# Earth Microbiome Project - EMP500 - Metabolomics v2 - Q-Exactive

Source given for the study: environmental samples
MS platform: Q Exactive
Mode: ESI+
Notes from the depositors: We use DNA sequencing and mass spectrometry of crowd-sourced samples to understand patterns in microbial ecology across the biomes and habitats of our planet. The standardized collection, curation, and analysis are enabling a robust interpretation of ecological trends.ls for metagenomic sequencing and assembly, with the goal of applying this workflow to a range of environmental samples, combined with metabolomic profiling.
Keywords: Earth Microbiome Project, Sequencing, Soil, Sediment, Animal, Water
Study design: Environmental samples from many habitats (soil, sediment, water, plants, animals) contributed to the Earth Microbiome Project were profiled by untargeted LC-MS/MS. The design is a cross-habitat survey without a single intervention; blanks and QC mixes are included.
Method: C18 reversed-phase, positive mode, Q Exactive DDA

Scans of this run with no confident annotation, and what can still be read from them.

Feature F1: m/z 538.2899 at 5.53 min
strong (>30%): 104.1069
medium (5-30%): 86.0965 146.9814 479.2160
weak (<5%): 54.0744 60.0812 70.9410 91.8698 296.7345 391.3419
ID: A weak lead: LPC 18:4, C26H46NO7P, [M+Na]+. Estimated probability 0.58.
Annotated peaks: 479.2160 C23H37NaO7P+ | 146.9814 C2H5NaO4P+ | 104.1069 C5H14NO+ | 86.0965 C5H12N+

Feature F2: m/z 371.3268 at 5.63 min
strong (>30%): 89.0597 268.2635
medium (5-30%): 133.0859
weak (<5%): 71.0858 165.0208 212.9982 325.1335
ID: Ion formula probably C21H43N2O3+. Likely class: Carboxylic acids and derivatives. Another ion of the same compound would help confirm this. Estimated probability 0.72.
Annotated peaks: 268.2635 C17H34NO+

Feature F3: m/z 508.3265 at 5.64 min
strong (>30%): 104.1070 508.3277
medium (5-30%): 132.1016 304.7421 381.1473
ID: Tentatively CCC=CCC=CCC=CCC=CCC=CCC(=O)OCC(O)COC(OCC[N+](C)(C)C)C(=O)[O-] or a related isomer (C28H45NO7, [M+H]+). This scan alone may not settle the call. Estimated probability 0.66.
Annotated peaks: 508.3277 C28H46NO7+ precursor | 132.1016 C6H14NO2+ | 104.1070 C5H14NO+
Possible structures for C28H45NO7 [M+H]+ (probability): CCC=CCC=CCC=CCC=CCC=CCC(=O)OCC(O)COC(OCC[N+](C)(C)C)C(=O)[O-], p=66% | none of these, p=34%

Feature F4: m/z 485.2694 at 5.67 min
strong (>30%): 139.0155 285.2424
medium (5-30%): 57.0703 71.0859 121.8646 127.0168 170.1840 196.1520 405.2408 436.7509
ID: Small ions: 71.0859 C5H11+, 57.0703 C4H9+.

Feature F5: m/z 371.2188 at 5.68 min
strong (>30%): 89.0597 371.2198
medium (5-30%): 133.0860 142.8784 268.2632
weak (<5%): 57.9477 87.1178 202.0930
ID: Ion formula probably C21H32NaO4+. This scan alone may not settle the call. Estimated probability 0.78.

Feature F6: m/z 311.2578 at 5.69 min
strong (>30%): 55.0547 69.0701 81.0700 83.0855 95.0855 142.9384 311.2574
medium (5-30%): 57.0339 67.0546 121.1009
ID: Composition C19H35O3+; not identified further. Estimated probability 1.00.
Annotated peaks: 311.2574 C19H35O3+ precursor | 121.1009 C9H13+ | 95.0855 C7H11+ | 83.0855 C6H11+ | 81.0700 C6H9+ | 69.0701 C5H9+ | 67.0546 C5H7+ | 57.0339 C3H5O+ | 55.0547 C4H7+

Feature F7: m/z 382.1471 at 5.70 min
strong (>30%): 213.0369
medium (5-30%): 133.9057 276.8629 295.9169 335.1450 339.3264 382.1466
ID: Tentative formulas, best first: C22H24NO3S+ (score 0.68, explains 61%). The first would be C22H23NO3S as [M+H]+.

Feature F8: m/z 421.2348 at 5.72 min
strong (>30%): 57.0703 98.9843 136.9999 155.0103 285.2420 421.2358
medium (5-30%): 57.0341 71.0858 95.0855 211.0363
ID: Likely the lipid LPG 14:0 (C20H41O9P, [M+H-2H2O]+). Estimated probability 0.75.
Annotated peaks: 421.2358 C20H38O7P+ precursor | 285.2420 C17H33O3+ | 211.0363 C6H12O6P+ | 155.0103 C3H8O5P+ | 136.9999 C3H6O4P+ | 98.9843 H4O4P+ | 95.0855 C7H11+ | 71.0858 C5H11+ | 57.0703 C4H9+ | 57.0341 C3H5O+

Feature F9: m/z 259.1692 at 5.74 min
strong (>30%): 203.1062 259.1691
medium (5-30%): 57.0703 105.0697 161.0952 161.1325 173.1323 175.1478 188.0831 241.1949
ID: Composition C17H23O2+; not identified further. This scan alone may not settle the call. Estimated probability 0.96.
Annotated peaks: 259.1691 C17H23O2+ precursor | 203.1062 C13H15O2+ | 188.0831 C12H12O2+• | 175.1478 C13H19+ | 173.1323 C13H17+ | 161.1325 C12H17+ | 161.0952 C11H13O+ | 105.0697 C8H9+ | 57.0703 C4H9+

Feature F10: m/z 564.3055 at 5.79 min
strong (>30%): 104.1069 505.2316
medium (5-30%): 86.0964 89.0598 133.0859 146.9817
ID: A weak lead: LPC 20:5, C28H48NO7P, [M+Na]+. Estimated probability 0.66.
Annotated peaks: 505.2316 C25H39NaO7P+ | 146.9817 C2H5NaO4P+ | 104.1069 C5H14NO+ | 86.0964 C5H12N+

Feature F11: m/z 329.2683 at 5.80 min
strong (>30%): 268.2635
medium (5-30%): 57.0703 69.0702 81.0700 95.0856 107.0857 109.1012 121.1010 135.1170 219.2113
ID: Composition C19H37O4+; not identified further.

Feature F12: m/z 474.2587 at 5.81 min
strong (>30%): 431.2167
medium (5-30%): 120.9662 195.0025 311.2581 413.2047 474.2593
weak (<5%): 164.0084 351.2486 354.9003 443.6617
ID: A weak lead: LPE 16:1, C21H42NO7P, [M+Na]+. Estimated probability 0.52.
Annotated peaks: 474.2593 C21H42NNaO7P+ precursor | 431.2167 C19H37NaO7P+ | 413.2047 C19H35NaO6P+ | 311.2581 C19H35O3+ | 195.0025 C3H9NaO6P+

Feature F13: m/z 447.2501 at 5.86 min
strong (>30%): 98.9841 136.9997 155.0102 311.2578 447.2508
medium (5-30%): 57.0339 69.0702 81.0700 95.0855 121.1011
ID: Ion formula probably C22H40O7P+. Another ion of the same compound would help confirm this. Estimated probability 0.79.
Annotated peaks: 447.2508 C22H40O7P+ precursor | 311.2578 C19H35O3+ | 155.0102 C3H8O5P+ | 136.9997 C3H6O4P+ | 121.1011 C9H13+ | 98.9841 H4O4P+ | 95.0855 C7H11+ | 81.0700 C6H9+ | 69.0702 C5H9+ | 57.0339 C3H5O+

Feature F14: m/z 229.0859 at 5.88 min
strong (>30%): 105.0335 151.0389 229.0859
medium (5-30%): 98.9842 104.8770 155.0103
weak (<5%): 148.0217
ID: Tentatively oxybenzone, COc1ccc(C(=O)c2ccccc2)c(O)c1 (C14H12O3, [M+H]+). Likely class: Benzene and substituted derivatives. Estimated probability 0.55.
Annotated peaks: 229.0859 C14H13O3+ precursor | 151.0389 C8H7O3+ | 105.0335 C7H5O+
Possible structures for C14H12O3 [M+H]+ (probability): oxybenzone, COc1ccc(C(=O)c2ccccc2)c(O)c1, p=55% | (2-hydroxy-5-methoxyphenyl)-phenylmethanone, COc1ccc(O)c(C(=O)c2ccccc2)c1, p=8% | (4-hydroxy-3-methoxyphenyl)-phenylmethanone, COc1cc(C(=O)c2ccccc2)ccc1O, p=4% | none of these, p=33%

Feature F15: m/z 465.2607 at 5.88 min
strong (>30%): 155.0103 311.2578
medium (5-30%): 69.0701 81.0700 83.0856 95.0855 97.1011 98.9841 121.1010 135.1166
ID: Ion formula probably C22H42O8P+. Likely class: Glycerophospholipids. Estimated probability 0.81.
Annotated peaks: 311.2578 C19H35O3+ | 155.0103 C3H8O5P+ | 135.1166 C10H15+ | 121.1010 C9H13+ | 98.9841 H4O4P+ | 97.1011 C7H13+ | 95.0855 C7H11+ | 83.0856 C6H11+ | 81.0700 C6H9+ | 69.0701 C5H9+

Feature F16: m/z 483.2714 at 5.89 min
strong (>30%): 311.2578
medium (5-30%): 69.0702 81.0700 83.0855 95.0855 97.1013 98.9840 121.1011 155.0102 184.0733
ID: C22H44O9P+; most likely C22H43O9P as [M+H]+. No structure assigned. Likely class: Glycerophospholipids. Estimated probability 0.97.
Annotated peaks: 311.2578 C19H35O3+ | 155.0102 C3H8O5P+ | 121.1011 C9H13+ | 98.9840 H4O4P+ | 97.1013 C7H13+ | 95.0855 C7H11+ | 83.0855 C6H11+ | 81.0700 C6H9+ | 69.0702 C5H9+

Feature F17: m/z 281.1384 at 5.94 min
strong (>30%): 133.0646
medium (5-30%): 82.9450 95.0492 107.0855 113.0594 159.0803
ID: C15H21O5+; most likely C15H20O5 as [M+H]+. No structure assigned. Estimated probability 0.85.
Annotated peaks: 159.0803 C11H11O+ | 133.0646 C9H9O+ | 113.0594 C6H9O2+ | 107.0855 C8H11+ | 95.0492 C6H7O+

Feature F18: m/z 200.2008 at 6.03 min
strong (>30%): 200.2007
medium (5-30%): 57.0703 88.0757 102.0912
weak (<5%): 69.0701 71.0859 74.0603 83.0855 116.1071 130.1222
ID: Likely Dodecanamide, CCCCCCCCCCCC(N)=O or a close isomer (C12H25NO, [M+H]+). Likely class: Fatty Acyls. Estimated probability 0.76.
Annotated peaks: 200.2007 C12H26NO+ precursor | 130.1222 C7H16NO+ | 116.1071 C6H14NO+ | 102.0912 C5H12NO+ | 88.0757 C4H10NO+ | 83.0855 C6H11+ | 74.0603 C3H8NO+ | 71.0859 C5H11+ | 69.0701 C5H9+ | 57.0703 C4H9+
Possible structures for C12H25NO [M+H]+ (probability): Dodecanamide, CCCCCCCCCCCC(N)=O, p=76% | none of these, p=24%

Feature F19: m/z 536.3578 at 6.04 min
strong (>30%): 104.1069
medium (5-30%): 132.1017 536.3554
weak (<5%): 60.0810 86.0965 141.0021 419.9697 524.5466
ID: Tentative formulas, best first: C30H50NO7+ (score 0.75, explains 71%). The first would be C30H49NO7 as [M+H]+. Under C30H50NO7+: main product ions: 141.0021 C2H5O7+, 132.1017 C6H14NO2+, 104.1069 C5H14NO+, 86.0965 C5H12N+, 60.0810 C3H10N+.

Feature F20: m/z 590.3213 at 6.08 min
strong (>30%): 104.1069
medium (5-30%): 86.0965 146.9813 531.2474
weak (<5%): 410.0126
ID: A weak lead: LPC 22:6, C30H50NO7P, [M+Na]+. Estimated probability 0.60.
Annotated peaks: 531.2474 C27H41NaO7P+ | 146.9813 C2H5NaO4P+ | 104.1069 C5H14NO+ | 86.0965 C5H12N+

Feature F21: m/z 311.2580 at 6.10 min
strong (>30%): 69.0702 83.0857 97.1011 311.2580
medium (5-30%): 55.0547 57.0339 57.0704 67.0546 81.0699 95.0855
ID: C19H35O3+; most likely C19H36O4 as [M+H-H2O]+. No structure assigned. Likely class: Glycerolipids. Estimated probability 0.87.
Annotated peaks: 311.2580 C19H35O3+ precursor | 97.1011 C7H13+ | 95.0855 C7H11+ | 83.0857 C6H11+ | 81.0699 C6H9+ | 69.0702 C5H9+ | 67.0546 C5H7+ | 57.0704 C4H9+ | 57.0339 C3H5O+ | 55.0547 C4H7+

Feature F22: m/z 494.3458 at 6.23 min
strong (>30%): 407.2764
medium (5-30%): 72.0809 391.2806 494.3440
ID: Ion formula probably C26H49NNaO6+. This scan alone may not settle the call. Estimated probability 0.74.
Annotated peaks: 494.3440 C26H49NNaO6+ precursor | 407.2764 C22H40NaO5+ | 391.2806 C22H40NaO4+ | 72.0809 C4H10N+

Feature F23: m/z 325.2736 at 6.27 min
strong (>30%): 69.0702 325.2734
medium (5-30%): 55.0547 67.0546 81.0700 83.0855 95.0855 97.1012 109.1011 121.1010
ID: A weak lead: MG 17:1, C20H38O4, [M+H-H2O]+. Estimated probability 0.71.
Annotated peaks: 325.2734 C20H37O3+ precursor | 121.1010 C9H13+ | 109.1011 C8H13+ | 97.1012 C7H13+ | 95.0855 C7H11+ | 83.0855 C6H11+ | 81.0700 C6H9+ | 69.0702 C5H9+ | 67.0546 C5H7+ | 55.0547 C4H7+

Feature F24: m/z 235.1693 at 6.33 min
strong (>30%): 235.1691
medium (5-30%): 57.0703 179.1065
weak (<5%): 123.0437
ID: Likely 3,5-Ditert-butyl-4-hydroxybenzaldehyde, CC(C)(C)c1cc(C=O)cc(C(C)(C)C)c1O (C15H22O2, [M+H]+). Estimated probability 0.88.
Annotated peaks: 235.1691 C15H23O2+ precursor | 179.1065 C11H15O2+ | 123.0437 C7H7O2+ | 57.0703 C4H9+
Possible structures for C15H22O2 [M+H]+ (probability): 3,5-Ditert-butyl-4-hydroxybenzaldehyde, CC(C)(C)c1cc(C=O)cc(C(C)(C)C)c1O, p=88% | 3,5-Di-tert-butylsalicylaldehyde, CC(C)(C)c1cc(C=O)c(O)c(C(C)(C)C)c1, p=6% | none of these, p=6%

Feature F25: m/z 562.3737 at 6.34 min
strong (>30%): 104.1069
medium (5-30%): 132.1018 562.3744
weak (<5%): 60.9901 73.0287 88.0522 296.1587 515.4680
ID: Tentatively LDGCC 22:6, CCC=CCC=CCC=CCC=CCC=CCC=CCCC(=O)OCC(O)COC(OCC[N+](C)(C)C)C(=O)[O-] or a related isomer (C32H51NO7, [M+H]+). Estimated probability 0.65.
Annotated peaks: 562.3744 C32H52NO7+ precursor | 132.1018 C6H14NO2+ | 104.1069 C5H14NO+ | 73.0287 C3H5O2+
Possible structures for C32H51NO7 [M+H]+ (probability): LDGCC 22:6, CCC=CCC=CCC=CCC=CCC=CCC=CCCC(=O)OCC(O)COC(OCC[N+](C)(C)C)C(=O)[O-], p=65% | CCC=CCC=CCC=CCC=CCC=CCC=CCCC(=O)OC(CO)COC(OCC[N+](C)(C)C)C(=O)[O-] (in silico), p=3% | none of these, p=32%

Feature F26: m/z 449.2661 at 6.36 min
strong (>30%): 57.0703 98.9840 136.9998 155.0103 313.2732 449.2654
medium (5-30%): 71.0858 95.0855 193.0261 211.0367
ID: Ion formula probably C22H42O7P+. Another ion of the same compound would help confirm this. Estimated probability 0.80.
Annotated peaks: 449.2654 C22H42O7P+ precursor | 313.2732 C19H37O3+ | 211.0367 C6H12O6P+ | 193.0261 C6H10O5P+ | 155.0103 C3H8O5P+ | 136.9998 C3H6O4P+ | 98.9840 H4O4P+ | 95.0855 C7H11+ | 71.0858 C5H11+ | 57.0703 C4H9+

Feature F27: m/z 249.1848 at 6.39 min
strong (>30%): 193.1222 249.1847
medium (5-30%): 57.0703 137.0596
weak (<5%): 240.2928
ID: Likely 3',5'-Bis(tert-butyl)-4'-hydroxyacetophenone, CC(=O)c1cc(C(C)(C)C)c(O)c(C(C)(C)C)c1 (C16H24O2, [M+H]+). Estimated probability 0.76.
Annotated peaks: 249.1847 C16H25O2+ precursor | 193.1222 C12H17O2+ | 137.0596 C8H9O2+ | 57.0703 C4H9+
Possible structures for C16H24O2 [M+H]+ (probability): 3',5'-Bis(tert-butyl)-4'-hydroxyacetophenone, CC(=O)c1cc(C(C)(C)C)c(O)c(C(C)(C)C)c1, p=76% | 1-(3,5-ditert-butyl-2-hydroxyphenyl)ethanone, CC(=O)c1cc(C(C)(C)C)cc(C(C)(C)C)c1O, p=3% | 7-tert-butyl-2,2,8-trimethyl-3,4-dihydrochromen-6-ol, Cc1c2c(cc(O)c1C(C)(C)C)CCC(C)(C)O2, p=3% | none of these, p=18%

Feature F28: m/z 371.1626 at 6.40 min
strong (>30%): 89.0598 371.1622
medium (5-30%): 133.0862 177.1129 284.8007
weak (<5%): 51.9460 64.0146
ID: Small ions: 133.0862 C6H13O3+, 89.0598 C4H9O2+. Often a marker: 133.0862 (polyethylene glycol unit), 89.0598 (polyethylene glycol unit); isomers are possible.

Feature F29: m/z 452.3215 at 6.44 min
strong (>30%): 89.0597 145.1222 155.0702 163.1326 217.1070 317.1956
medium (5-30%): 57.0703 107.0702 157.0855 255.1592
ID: Likely Bis[2-(2-butoxyethoxy)ethyl] hexandioate, CCCCOCCOCCOC(=O)CCCCC(=O)OCCOCCOCCCC (C22H42O8, [M+NH4]+). Estimated probability 0.71.
Annotated peaks: 217.1070 C10H17O5+ | 163.1326 C8H19O3+ | 157.0855 C8H13O3+ | 155.0702 C8H11O3+ | 145.1222 C8H17O2+ | 107.0702 C4H11O3+ | 89.0597 C4H9O2+ | 57.0703 C4H9+
Possible structures for C22H42O8 [M+NH4]+ (probability): Bis[2-(2-butoxyethoxy)ethyl] hexandioate, CCCCOCCOCCOC(=O)CCCCC(=O)OCCOCCOCCCC, p=71% | bis[2-(2-butoxyethoxy)ethyl] 2-propylpropanedioate, CCCCOCCOCCOC(=O)C(CCC)C(=O)OCCOCCOCCCC, p=3% | none of these, p=26%

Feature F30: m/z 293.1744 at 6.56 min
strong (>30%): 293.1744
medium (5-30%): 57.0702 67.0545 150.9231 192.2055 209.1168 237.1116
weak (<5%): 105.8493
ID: Ion formula probably C17H25O4+. Estimated probability 0.66.
Annotated peaks: 293.1744 C17H25O4+ precursor | 237.1116 C13H17O4+ | 209.1168 C12H17O3+ | 67.0545 C5H7+ | 57.0702 C4H9+
